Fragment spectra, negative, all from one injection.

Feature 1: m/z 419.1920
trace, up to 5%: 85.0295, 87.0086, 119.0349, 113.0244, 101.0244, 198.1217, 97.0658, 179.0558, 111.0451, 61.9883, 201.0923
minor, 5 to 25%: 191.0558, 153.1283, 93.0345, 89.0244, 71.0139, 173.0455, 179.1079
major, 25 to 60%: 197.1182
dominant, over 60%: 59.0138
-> Main product ions: 197.1182 C11H17O3-, 59.0138 C2H3O2-. Tentatively the lipid FA 11:2;O ester of glucose (C17H28O8, [M+CH3COO]-). CE 27.5.

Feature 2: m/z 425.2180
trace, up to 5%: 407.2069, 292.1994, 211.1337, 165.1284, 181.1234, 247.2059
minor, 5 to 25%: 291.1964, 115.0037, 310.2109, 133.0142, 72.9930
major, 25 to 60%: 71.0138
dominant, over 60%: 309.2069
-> Fragments: 309.2069 C18H29O4-, 291.1964 C18H27O3-, 133.0142 C4H5O5-, 115.0037 C4H3O4-, 72.9930 C2HO3-, 71.0138 C3H3O2-. Ion C22H33O8-, likely [M-H]- of C22H34O8; structure open. CE 27.5.

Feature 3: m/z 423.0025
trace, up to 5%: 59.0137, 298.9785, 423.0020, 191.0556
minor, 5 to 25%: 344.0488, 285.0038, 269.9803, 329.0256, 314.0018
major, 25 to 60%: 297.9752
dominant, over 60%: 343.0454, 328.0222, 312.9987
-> Neutral losses: SO3 to 343.0454. Main product ions: 343.0454 C17H11O8-, 59.0137 C2H3O2-. [M-H]- of C17H12O11S; best candidate, uncertain: COc1cc2c(=O)oc3c(OC)c(OS(=O)(=O)O)cc4c(=O)oc(c1OC)c2c34. CE 27.5.
Ranked candidates for C17H12O11S [M-H]-: COc1cc2c(=O)oc3c(OC)c(OS(=O)(=O)O)cc4c(=O)oc(c1OC)c2c34, p=0.56; other, p=0.44

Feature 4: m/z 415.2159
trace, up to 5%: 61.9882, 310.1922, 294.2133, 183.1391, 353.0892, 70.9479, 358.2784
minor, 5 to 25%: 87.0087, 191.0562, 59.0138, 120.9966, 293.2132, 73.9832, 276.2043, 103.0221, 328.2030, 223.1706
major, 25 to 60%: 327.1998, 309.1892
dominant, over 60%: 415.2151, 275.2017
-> Small ions: 87.0087 C3H3O3-, 59.0138 C2H3O2-. Formula candidates: C21H35O6S-, score 0.47. CE 27.5.

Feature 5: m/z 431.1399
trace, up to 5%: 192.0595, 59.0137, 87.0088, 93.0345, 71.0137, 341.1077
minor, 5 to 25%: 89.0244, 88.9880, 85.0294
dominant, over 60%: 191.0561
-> Small ions: 89.0244 C3H5O3-, 85.0294 C4H5O2-. CE 27.5.

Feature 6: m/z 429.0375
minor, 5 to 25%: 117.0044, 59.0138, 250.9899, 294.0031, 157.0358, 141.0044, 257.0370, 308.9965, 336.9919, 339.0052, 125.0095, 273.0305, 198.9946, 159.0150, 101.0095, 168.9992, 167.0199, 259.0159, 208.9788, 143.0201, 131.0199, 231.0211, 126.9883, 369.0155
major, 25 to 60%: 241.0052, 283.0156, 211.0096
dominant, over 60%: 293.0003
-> Small ions: 59.0138 C2H3O2-. Formula candidates: C17H12F3N2O6S-, score 0.46. CE 27.5.

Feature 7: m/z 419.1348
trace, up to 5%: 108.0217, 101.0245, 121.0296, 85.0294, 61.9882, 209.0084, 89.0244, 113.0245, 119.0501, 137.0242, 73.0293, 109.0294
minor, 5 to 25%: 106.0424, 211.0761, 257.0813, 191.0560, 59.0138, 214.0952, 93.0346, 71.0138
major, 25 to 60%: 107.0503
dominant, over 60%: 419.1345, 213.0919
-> Neutral losses: C6H10O5 to 257.0813. Fragments: 213.0919 C14H13O2-, 107.0503 C7H7O-. Tentatively O=C(O)c1c(O)cccc1CCc1ccc(OC2OC(CO)C(O)C(O)C2O)cc1 or a related isomer (C21H24O9, [M-H]-). Likely class: Stilbenes. CE 27.5.
Ranked candidates for C21H24O9 [M-H]-: O=C(O)c1c(O)cccc1CCc1ccc(OC2OC(CO)C(O)C(O)C2O)cc1, p=0.64; other, p=0.36

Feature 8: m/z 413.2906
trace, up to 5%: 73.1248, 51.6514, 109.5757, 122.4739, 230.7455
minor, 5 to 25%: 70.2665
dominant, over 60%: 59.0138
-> Ion C23H41O6-, likely [M-H]- of C23H42O6; structure open. CE 27.5.

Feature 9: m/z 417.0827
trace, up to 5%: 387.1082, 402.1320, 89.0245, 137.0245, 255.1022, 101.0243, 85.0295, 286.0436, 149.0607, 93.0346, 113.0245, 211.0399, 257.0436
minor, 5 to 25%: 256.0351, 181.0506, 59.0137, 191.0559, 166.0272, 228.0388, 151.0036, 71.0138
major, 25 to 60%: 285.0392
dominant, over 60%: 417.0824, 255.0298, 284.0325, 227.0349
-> Neutral losses: C6H10O5 to 255.0298. Peaks explained: 227.0349 C13H7O4-, 181.0506 C9H9O4-, 71.0138 C3H3O2-, 59.0137 C2H3O2-. Likely Juglanin, O=c1c(OC2OC(CO)C(O)C2O)c(-c2ccc(O)cc2)oc2cc(O)cc(O)c12 or a close isomer (C20H18O10, [M-H]-). Likely class: Flavonoids. CE 27.5.
Ranked candidates for C20H18O10 [M-H]-: Juglanin, O=c1c(OC2OC(CO)C(O)C2O)c(-c2ccc(O)cc2)oc2cc(O)cc(O)c12, p=0.20; Kaempferol-3-O-arabinoside, O=c1c(OC2OCC(O)C(O)C2O)c(-c2ccc(O)cc2)oc2cc(O)cc(O)c12, p=0.14; other, p=0.66

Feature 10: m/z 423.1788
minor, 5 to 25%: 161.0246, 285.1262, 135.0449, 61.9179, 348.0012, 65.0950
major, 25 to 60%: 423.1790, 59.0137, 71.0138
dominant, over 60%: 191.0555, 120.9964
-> Small ions: 71.0138 C3H3O2-, 59.0137 C2H3O2-. CE 27.5.

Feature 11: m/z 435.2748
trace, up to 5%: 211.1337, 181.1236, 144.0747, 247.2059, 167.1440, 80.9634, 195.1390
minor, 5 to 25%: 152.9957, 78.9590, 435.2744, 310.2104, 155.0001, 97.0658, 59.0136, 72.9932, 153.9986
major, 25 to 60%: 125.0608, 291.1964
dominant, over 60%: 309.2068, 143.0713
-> Fragments: 309.2068 C18H29O4-, 143.0713 C7H11O3-, 125.0608 C7H9O2-. Ion formula probably C25H39O6-. CE 27.5.

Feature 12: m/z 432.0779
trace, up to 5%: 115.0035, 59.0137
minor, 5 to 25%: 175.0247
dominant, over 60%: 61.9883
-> Formula candidates: C16H18NO13-, score 0.86. CE 27.5.

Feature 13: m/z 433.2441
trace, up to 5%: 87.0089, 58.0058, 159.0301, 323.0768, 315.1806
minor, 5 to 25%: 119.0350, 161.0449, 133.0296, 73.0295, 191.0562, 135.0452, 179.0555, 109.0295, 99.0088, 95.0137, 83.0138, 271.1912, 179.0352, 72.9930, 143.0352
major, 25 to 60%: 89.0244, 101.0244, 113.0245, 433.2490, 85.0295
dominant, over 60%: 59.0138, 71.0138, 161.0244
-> Ion C21H37O9-, likely [M-H]- of C21H38O9; structure open. CE 27.5.

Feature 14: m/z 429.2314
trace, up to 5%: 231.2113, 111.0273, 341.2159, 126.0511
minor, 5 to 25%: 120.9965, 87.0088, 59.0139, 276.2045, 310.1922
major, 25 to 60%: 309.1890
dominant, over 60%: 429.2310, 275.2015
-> Formula candidates: C22H37O6S-, score 0.56. If right, neutral C22H38O6S, [M-H]-. Under C22H37O6S-: fragment formulas: 309.1890 C18H29O2S-, 275.2015 C18H27O2-, 120.9965 C3H5O3S-. CE 27.5.

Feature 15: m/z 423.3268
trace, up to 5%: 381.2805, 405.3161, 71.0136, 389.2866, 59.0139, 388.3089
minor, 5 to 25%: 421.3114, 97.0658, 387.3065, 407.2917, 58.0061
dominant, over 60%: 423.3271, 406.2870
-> Neutral losses: 2 H2O to 387.3065. The ion is C29H43O2-. CE 27.5.

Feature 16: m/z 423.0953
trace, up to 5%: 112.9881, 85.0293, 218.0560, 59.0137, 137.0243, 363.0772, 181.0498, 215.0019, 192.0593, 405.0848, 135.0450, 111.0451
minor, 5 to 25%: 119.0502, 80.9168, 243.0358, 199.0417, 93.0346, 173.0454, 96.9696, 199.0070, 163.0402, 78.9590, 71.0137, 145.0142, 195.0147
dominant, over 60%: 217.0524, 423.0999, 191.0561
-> Small ions: 93.0346 C6H5O-, 71.0137 C3H3O2-. CE 27.5.

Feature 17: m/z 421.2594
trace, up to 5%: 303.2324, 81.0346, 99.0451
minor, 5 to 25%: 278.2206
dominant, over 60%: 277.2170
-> Ion formula probably C24H37O6-. CE 27.5.

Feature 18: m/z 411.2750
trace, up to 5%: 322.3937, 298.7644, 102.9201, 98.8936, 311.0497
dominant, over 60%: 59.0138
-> Ion C23H39O6-, likely [M-H]- of C23H40O6; structure open. CE 27.5.

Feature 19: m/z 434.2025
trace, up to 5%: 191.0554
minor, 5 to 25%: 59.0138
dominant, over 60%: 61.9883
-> Small ions: 59.0138 C2H3O2-. Formula candidates: C19H32NO10-, score 0.77. CE 27.5.

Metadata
Study organism: Nyssa sinensis
Mass spectrometer: Q Exactive
Dataset: Reference metabolome of Nyssa sinensis, several tissues, redundant spectra removed
